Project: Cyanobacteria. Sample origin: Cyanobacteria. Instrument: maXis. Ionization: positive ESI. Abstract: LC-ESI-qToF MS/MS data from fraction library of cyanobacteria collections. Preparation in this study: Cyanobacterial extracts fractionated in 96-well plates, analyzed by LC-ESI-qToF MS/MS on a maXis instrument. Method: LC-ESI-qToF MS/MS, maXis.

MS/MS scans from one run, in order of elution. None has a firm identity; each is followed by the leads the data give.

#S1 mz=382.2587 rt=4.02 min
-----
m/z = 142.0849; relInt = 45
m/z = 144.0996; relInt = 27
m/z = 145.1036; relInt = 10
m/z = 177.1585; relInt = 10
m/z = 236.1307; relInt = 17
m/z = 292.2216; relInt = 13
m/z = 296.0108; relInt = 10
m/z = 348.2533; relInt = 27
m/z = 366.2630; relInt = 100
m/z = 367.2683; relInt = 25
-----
Assigned ions: 236.1307 C13H18NO3+, 142.0849 C7H12NO2+. Ion formula probably C21H36NO5+.

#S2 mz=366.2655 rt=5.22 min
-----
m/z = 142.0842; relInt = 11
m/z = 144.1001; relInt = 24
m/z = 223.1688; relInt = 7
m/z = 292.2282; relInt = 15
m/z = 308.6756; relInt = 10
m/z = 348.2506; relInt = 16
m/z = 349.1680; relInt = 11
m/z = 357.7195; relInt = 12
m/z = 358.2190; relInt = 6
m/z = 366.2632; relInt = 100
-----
Fragment formulas: 348.2506 C21H34NO3+, 144.1001 C7H14NO2+. Ion formula probably C21H36NO4+.

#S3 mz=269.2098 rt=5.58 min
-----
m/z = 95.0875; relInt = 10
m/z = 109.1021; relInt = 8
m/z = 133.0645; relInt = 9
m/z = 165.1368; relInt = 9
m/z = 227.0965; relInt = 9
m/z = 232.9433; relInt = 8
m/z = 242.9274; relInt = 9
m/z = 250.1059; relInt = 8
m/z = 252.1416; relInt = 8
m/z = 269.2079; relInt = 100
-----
Ion formula probably C16H29O3+. A better scan would help confirm this.

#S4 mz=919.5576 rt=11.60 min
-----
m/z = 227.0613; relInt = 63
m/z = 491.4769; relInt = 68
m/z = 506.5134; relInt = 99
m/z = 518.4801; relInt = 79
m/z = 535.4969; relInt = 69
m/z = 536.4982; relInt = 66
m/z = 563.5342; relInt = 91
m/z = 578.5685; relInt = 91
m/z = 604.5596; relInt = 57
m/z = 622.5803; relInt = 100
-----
Ion formula probably C47H85O13P2+. A better scan would help confirm this.
